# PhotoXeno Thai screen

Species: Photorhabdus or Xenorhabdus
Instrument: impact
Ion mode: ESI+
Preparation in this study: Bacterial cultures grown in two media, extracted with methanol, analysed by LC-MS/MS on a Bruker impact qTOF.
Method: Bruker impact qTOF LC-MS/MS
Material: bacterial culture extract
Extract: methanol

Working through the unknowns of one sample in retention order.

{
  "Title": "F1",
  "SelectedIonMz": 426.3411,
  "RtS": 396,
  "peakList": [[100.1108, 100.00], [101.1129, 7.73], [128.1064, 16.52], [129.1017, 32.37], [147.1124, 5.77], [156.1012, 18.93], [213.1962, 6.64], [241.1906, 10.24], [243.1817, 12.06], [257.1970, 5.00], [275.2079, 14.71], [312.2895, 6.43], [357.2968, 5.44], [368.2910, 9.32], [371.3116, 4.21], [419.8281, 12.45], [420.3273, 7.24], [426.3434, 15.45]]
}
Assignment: Low-mass fragments fit 100.1108 C6H14N+.

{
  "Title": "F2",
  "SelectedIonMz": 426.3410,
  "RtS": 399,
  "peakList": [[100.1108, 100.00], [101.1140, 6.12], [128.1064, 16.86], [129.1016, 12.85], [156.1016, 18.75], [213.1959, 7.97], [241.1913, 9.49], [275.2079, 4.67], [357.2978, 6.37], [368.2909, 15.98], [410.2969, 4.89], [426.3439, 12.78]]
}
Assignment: Low-mass fragments fit 100.1108 C6H14N+.

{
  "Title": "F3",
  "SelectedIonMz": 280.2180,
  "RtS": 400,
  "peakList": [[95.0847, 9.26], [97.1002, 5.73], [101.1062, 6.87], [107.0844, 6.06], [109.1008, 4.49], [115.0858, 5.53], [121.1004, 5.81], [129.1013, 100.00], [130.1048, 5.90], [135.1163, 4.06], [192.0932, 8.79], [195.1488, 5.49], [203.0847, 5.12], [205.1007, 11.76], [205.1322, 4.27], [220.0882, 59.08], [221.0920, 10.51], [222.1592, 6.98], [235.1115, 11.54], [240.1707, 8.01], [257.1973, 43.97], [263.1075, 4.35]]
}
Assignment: Low-mass fragments fit 101.1062 C5H13N2+.

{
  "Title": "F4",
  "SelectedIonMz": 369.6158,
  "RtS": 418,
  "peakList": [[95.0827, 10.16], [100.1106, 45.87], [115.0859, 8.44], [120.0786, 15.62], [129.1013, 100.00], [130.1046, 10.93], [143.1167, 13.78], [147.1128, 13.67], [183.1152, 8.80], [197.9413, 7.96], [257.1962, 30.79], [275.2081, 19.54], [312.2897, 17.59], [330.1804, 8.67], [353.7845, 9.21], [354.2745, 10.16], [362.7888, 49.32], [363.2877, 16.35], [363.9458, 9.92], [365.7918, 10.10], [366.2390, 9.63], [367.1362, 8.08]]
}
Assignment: Low-mass fragments fit 115.0859 C5H11N2O+, 100.1106 C6H14N+.

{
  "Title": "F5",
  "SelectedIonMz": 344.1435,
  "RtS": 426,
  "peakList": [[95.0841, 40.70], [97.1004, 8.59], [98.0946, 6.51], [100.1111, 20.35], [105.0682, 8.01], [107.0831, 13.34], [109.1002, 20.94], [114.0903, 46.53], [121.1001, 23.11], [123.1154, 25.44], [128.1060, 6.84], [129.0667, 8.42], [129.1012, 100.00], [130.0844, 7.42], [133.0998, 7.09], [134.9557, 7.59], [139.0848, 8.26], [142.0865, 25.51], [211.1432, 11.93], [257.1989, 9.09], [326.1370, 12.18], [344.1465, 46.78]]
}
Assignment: Low-mass fragments fit 100.1111 C6H14N+, 98.0946 C6H12N+, 97.1004 C7H13+. Formula candidates: C14H22N3O7+ 0.17.

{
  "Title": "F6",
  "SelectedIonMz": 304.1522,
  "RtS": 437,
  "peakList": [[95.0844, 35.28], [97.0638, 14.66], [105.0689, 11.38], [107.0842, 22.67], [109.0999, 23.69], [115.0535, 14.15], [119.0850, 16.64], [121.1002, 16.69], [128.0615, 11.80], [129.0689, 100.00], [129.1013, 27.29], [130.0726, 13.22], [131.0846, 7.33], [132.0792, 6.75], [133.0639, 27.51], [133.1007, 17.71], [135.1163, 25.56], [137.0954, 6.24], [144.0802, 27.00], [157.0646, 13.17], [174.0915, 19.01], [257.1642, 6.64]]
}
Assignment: Formula candidates: C17H22NO4+ 0.68. Top candidate: [M+H]+ of C17H21NO4. If C17H22NO4+: assigned ions: 174.0915 C11H12NO+, 157.0646 C11H9O+, 137.0954 C9H13O+, 135.1163 C10H15+, 133.1007 C10H13+, 133.0639 C9H9O+, 132.0792 C9H10N+, 131.0846 C10H11+, 129.0689 C10H9+, 121.1002 C9H13+, 119.0850 C9H11+, 115.0535 C9H7+, 109.0999 C8H13+, 107.0842 C8H11+, 105.0689 C8H9+, 97.0638 C6H9O+, 95.0844 C7H11+.

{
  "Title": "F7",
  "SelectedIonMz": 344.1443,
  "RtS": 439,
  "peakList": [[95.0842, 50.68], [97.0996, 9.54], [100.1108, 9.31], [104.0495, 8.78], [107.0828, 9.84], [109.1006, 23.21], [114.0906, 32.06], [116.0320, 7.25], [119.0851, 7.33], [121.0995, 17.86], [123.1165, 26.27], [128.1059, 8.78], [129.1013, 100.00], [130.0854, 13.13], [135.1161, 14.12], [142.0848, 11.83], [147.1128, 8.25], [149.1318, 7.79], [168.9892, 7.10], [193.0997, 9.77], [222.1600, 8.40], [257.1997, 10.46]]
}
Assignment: Low-mass fragments fit 116.0320 C4H6NO3+, 100.1108 C6H14N+, 97.0996 C7H13+.

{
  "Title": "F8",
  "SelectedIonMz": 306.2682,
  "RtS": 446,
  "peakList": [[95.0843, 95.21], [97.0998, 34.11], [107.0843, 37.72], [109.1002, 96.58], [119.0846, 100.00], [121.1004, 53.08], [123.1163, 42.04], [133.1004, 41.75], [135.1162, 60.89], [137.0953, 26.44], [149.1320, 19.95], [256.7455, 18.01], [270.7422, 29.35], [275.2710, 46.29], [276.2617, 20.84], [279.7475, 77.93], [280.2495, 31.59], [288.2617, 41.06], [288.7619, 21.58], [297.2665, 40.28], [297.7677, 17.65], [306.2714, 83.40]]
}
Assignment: Low-mass fragments fit 97.0998 C7H13+.

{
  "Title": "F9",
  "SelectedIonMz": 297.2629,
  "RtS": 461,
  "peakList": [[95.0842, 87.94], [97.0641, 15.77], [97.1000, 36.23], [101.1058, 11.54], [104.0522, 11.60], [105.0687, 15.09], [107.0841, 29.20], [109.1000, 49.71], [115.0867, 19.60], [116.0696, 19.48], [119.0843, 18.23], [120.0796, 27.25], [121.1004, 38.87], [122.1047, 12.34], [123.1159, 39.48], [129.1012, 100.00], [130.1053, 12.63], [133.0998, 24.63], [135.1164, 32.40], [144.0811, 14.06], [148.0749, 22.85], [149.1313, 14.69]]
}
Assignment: Low-mass fragments fit 115.0867 C5H11N2O+, 101.1058 C5H13N2+, 97.1000 C7H13+. Formula candidates: C16H33N4O+ 0.17.

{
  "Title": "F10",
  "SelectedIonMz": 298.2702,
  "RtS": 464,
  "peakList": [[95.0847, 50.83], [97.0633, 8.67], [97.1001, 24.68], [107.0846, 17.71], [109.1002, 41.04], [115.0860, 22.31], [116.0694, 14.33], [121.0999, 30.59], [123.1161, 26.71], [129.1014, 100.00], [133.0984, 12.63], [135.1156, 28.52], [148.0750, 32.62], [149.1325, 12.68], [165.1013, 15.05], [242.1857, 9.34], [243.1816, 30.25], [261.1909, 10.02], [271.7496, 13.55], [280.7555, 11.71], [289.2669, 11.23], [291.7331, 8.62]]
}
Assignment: Low-mass fragments fit 116.0694 C5H10NO2+, 97.1001 C7H13+.

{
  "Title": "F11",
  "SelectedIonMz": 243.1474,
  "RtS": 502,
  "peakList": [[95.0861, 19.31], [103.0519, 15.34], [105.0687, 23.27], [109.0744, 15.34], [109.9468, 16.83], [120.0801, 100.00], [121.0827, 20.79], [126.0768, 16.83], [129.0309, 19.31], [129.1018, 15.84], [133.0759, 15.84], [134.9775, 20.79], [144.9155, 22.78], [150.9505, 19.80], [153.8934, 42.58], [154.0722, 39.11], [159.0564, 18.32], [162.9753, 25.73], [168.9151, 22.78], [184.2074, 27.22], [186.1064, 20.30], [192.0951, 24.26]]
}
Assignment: Low-mass fragments fit 95.0861 C7H11+.

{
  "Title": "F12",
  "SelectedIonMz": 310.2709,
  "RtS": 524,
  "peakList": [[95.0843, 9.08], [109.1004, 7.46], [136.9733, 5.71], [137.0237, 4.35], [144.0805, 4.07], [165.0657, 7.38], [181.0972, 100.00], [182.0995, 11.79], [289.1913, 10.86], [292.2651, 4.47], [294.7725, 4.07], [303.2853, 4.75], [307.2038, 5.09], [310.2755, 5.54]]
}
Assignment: Best ion formula, uncertain: C19H36NO2+. This scan alone may not settle the call. Some main peaks are unassigned, so the spectrum may be mixed.

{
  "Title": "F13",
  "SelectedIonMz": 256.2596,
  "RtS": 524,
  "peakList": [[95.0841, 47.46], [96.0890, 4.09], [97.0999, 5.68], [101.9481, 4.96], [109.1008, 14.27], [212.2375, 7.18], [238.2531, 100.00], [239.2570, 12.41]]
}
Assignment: Low-mass fragments fit 97.0999 C7H13+. Formula candidates: C16H34NO+ 0.31.

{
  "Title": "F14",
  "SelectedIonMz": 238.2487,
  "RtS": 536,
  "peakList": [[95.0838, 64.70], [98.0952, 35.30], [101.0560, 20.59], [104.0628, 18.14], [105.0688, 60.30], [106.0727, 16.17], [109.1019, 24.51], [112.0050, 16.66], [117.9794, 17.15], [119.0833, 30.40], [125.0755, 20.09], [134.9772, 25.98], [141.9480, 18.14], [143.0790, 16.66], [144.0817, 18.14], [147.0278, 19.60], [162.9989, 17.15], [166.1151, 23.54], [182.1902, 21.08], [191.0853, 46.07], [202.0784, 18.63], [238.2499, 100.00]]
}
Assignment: No confident match or formula.

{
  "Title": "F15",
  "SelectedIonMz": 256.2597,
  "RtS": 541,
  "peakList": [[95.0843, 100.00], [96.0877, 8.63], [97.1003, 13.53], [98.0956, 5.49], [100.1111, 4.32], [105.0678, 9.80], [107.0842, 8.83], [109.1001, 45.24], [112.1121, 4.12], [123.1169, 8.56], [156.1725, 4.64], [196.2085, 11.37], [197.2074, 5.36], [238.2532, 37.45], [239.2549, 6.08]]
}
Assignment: C16H34NO+; most likely C16H33NO as [M+H]+. No structure assigned. This scan alone may not settle the call. Estimated probability 0.75.
Peaks: m/z 95.0843 C7H11+; m/z 97.1003 C7H13+; m/z 98.0956 C6H12N+; m/z 100.1111 C6H14N+; m/z 107.0842 C8H11+; m/z 109.1001 C8H13+; m/z 112.1121 C7H14N+; m/z 123.1169 C9H15+; m/z 156.1725 C10H22N+; m/z 238.2532 C16H32N+

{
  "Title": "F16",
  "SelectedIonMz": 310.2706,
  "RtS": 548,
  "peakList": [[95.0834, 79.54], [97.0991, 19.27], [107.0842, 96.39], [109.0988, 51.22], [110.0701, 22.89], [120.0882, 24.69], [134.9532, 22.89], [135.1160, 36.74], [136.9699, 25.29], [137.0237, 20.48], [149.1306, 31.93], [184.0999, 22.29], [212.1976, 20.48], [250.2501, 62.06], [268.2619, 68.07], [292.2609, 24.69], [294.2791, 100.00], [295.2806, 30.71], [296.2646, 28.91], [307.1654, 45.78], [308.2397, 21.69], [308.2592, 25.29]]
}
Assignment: Best ion formula, uncertain: C19H36NO2+.

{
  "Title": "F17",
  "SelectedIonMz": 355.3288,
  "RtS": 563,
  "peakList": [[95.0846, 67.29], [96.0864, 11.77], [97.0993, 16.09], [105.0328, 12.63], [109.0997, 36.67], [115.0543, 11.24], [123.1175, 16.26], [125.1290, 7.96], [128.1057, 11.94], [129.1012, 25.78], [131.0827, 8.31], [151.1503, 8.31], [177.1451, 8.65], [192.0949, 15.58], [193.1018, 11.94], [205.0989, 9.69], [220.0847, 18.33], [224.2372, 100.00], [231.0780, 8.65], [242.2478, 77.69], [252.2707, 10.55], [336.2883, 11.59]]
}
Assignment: Formula candidates: C21H43N2O2+ 0.90. Top candidate: [M+H]+ of C21H42N2O2. If C21H43N2O2+: fragment formulas: 242.2478 C15H32NO+, 224.2372 C15H30N+, 129.1012 C6H13N2O+, 128.1057 C7H14NO+, 123.1175 C9H15+, 115.0543 C9H7+, 109.0997 C8H13+, 105.0328 C7H5O+, 97.0993 C7H13+, 95.0846 C7H11+.

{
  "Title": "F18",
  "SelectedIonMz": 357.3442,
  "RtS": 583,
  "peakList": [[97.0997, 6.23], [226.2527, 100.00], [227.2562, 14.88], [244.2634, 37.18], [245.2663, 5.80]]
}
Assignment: Best ion formula, uncertain: C21H45N2O2+. Estimated probability 0.50.
Peaks: m/z 97.0997 C7H13+; m/z 226.2527 C15H32N+; m/z 244.2634 C15H34NO+

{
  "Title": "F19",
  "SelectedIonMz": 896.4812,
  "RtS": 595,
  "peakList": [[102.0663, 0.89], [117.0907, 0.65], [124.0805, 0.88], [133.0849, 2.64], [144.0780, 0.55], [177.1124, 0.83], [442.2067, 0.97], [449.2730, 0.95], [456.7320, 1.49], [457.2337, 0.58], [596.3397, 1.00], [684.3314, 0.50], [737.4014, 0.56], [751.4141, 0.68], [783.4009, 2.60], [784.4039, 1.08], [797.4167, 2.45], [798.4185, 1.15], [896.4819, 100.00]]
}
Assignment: Best ion formula, uncertain: C47H67N7NaO9+. This scan alone may not settle the call. Estimated probability 0.68.
Candidates for C47H67N7O9 [M+Na]+, with the chance of each: Xentrivalpeptide N, CCC(C)C1NC(=O)C(C(C)C)NC(=O)C2CCCN2C(=O)C(Cc2ccccc2)NC(=O)C(NC(=O)C(NC(=O)Cc2ccccc2)C(C)C)C(C)OC(=O)C(C(C)C)NC1=O (0.28); none of these (0.72)
Peaks: m/z 102.0663 C3H8N3O+; m/z 117.0907 C6H13O2+; m/z 896.4819 C47H67N7NaO9+ precursor

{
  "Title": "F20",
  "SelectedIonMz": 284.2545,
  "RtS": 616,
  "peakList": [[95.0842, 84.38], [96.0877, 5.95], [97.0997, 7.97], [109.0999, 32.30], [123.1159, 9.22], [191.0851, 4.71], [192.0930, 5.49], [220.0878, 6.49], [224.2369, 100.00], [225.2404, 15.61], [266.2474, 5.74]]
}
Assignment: Best ion formula, uncertain: C17H34NO2+. This scan alone may not settle the call. Estimated probability 0.77.
Peaks: m/z 95.0842 C7H11+; m/z 97.0997 C7H13+; m/z 109.0999 C8H13+; m/z 123.1159 C9H15+; m/z 224.2369 C15H30N+; m/z 266.2474 C17H32NO+

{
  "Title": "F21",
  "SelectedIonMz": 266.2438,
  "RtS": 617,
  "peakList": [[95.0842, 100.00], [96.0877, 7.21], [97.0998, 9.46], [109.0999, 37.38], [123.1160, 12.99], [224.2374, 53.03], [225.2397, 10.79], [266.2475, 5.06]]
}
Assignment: Low-mass fragments fit 97.0998 C7H13+. Formula candidates: C17H32NO+ 0.39.

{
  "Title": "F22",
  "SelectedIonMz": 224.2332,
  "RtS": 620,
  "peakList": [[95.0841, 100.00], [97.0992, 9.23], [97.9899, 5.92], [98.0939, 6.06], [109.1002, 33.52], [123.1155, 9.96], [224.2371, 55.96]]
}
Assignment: Best ion formula, uncertain: C15H30N+. Estimated probability 0.75.
Peaks: m/z 95.0841 C7H11+; m/z 97.0992 C7H13+; m/z 109.1002 C8H13+; m/z 123.1155 C9H15+; m/z 224.2371 C15H30N+ precursor
